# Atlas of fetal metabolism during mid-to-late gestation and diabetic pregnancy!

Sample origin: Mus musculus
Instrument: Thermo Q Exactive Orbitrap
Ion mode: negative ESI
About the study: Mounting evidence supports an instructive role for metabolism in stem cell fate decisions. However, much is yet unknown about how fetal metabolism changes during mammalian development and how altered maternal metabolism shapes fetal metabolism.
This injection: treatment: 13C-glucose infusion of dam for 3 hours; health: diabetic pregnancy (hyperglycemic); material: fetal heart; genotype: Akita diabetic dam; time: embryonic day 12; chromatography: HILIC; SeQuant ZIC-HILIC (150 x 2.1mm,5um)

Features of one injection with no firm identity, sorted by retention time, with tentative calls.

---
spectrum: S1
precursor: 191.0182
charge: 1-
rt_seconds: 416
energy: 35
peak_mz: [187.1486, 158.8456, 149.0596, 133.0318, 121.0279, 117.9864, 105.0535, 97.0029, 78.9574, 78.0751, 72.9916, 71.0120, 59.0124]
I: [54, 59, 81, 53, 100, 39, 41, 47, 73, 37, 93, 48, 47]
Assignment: Ion formula C6H7O7-; adduct and structure open. A better scan would help confirm this. Some main peaks are unassigned, so the spectrum may be mixed.

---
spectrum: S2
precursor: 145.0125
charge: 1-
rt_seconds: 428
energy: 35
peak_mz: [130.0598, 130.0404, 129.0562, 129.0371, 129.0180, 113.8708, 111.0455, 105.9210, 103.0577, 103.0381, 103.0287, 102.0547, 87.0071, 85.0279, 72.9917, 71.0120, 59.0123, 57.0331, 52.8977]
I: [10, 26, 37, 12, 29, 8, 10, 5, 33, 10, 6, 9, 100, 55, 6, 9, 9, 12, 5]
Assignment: No annotation. The spectrum may be mixed.

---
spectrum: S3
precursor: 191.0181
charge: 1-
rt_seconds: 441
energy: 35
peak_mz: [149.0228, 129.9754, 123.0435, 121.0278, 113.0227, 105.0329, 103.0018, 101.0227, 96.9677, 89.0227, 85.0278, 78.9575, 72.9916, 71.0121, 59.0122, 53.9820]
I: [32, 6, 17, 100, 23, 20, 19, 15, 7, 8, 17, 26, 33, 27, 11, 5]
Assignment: Ion formula C6H7O7-; adduct and structure open. A better scan would help confirm this. Some main peaks are unassigned, so the spectrum may be mixed.

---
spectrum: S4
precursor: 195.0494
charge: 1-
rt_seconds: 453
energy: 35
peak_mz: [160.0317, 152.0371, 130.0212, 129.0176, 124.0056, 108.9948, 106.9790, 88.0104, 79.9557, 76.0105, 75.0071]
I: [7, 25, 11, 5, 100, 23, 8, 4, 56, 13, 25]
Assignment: Ion formula C6H11O7-; adduct and structure open. A better scan would help confirm this. Some main peaks are unassigned, so the spectrum may be mixed.

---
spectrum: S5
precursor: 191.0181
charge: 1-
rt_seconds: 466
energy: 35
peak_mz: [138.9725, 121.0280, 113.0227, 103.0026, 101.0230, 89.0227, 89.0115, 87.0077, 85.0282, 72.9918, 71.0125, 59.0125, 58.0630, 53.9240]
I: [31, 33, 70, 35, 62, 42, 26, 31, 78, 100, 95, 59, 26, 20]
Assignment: Best ion formula, uncertain: C6H7O7-.

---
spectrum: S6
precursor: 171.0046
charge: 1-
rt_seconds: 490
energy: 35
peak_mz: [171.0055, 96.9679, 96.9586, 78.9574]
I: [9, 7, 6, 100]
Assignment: Ion C3H8O6P-, likely [M-H]- of C3H9O6P; structure open. Some main peaks are unassigned, so the spectrum may be mixed.

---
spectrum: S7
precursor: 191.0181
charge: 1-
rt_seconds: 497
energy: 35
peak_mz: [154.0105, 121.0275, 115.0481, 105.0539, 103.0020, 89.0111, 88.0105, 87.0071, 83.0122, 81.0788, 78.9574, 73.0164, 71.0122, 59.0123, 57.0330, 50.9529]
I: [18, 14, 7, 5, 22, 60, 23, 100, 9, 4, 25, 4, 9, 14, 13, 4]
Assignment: Best ion formula, uncertain: C6H7O7-. Some main peaks are unassigned, so the spectrum may be mixed.

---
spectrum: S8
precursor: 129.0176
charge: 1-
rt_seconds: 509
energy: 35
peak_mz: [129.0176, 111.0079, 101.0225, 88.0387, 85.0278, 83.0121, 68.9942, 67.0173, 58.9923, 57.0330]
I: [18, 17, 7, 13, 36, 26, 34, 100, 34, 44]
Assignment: Losses from the precursor: H2O to 111.0079, CO2 to 85.0278, CH2O2 to 83.0121.

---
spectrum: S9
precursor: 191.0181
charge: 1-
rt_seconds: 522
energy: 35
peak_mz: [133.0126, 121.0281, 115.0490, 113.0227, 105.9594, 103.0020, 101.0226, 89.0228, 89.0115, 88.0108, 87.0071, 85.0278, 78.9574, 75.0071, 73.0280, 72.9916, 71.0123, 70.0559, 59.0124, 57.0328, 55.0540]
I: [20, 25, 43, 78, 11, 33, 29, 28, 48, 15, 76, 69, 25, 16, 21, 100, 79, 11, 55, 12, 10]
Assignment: Best ion formula, uncertain: C6H7O7-. Some main peaks are unassigned, so the spectrum may be mixed.
